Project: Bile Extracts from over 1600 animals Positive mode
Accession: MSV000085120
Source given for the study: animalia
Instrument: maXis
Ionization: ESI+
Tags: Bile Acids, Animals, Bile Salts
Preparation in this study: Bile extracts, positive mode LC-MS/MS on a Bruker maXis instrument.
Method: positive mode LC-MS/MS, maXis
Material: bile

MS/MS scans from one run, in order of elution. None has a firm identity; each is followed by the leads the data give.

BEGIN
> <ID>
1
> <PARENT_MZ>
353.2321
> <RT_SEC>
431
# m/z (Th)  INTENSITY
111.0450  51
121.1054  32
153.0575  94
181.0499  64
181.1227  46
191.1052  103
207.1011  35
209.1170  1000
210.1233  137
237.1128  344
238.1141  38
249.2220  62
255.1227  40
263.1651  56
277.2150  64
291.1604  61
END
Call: Candidate ion formulas, none certain: C20H33O5+ (score 0.74, explains 82%). Assuming C20H33O5+: fragments: 291.1604 C17H23O4+, 277.2150 C18H29O2+, 263.1651 C16H23O3+, 249.2220 C17H29O+, 237.1128 C13H17O4+, 209.1170 C12H17O3+, 191.1052 C12H15O2+, 181.1227 C11H17O2+, 181.0499 C9H9O4+, 111.0450 C6H7O2+. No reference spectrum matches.

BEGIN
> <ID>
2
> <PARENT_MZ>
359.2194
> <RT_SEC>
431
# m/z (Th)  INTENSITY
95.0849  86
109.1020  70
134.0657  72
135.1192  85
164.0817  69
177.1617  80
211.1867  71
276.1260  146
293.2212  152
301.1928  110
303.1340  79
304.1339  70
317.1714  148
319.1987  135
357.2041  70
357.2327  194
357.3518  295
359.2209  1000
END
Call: Precursor loses C3H6 to 317.1714. Small ions: 109.1020 C8H13+. No confident formula. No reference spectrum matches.

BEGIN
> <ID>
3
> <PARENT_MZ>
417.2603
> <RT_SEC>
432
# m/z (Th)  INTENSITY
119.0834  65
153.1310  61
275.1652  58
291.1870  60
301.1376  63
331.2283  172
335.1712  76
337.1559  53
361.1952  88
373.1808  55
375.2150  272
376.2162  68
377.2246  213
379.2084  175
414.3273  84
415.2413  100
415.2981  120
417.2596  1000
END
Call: Best ion formula, uncertain: C18H42O8P+. This ion alone may not settle the call.

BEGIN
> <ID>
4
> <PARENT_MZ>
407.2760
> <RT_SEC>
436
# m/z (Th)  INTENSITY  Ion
149.0274  38
149.0979  37
236.1082  35
245.1170  60
265.1747  119  C14H26NaO3+
267.1541  42  C13H24NaO4+
281.1655  45
323.1733  64
323.2090  47
325.1925  40
363.2468  115  C20H36NaO4+
364.2589  58
365.2305  428  C19H34NaO5+
366.2339  59
367.2436  266  C19H36NaO5+
368.2481  78
405.2977  591
407.2743  1000  C22H40NaO5+ precursor
END
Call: Best ion formula, uncertain: C22H40NaO5+. This ion alone may not settle the call. Estimated probability 0.54.

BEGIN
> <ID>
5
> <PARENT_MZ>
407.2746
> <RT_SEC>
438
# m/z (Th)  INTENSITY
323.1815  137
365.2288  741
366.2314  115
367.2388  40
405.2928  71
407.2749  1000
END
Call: Precursor loses C3H6 to 365.2288. Candidate ion formulas, none certain: C31H35+ (score 0.53, explains 83%). Assuming C31H35+: peaks explained: 367.2388 C28H31+, 365.2288 C28H29+, 323.1815 C25H23+. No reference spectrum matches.

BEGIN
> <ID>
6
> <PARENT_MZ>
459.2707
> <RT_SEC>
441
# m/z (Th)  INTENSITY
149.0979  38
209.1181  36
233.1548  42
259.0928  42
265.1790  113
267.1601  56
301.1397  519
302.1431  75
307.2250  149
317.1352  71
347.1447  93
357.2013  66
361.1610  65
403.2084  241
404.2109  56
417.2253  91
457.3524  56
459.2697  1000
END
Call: Precursor loses C3H6 to 417.2253, C4H8 to 403.2084. No confident formula. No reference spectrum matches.

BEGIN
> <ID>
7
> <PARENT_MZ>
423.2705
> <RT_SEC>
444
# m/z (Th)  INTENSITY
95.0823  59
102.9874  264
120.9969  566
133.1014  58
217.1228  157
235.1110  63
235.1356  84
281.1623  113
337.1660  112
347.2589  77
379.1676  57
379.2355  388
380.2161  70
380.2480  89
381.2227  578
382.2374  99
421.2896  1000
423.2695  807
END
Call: Precursor loses C3H6 to 381.2227. Small ions: 133.1014 C10H13+. No confident formula. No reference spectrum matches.

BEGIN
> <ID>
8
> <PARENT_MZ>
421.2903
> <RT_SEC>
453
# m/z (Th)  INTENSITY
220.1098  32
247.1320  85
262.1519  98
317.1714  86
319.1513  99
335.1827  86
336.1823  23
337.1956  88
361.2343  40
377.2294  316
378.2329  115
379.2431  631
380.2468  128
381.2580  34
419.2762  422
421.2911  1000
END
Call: Precursor loses C3H6 to 379.2431. Candidate ion formulas, none certain: C20H41N2O7+ (score 0.13, explains 69%). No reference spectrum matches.
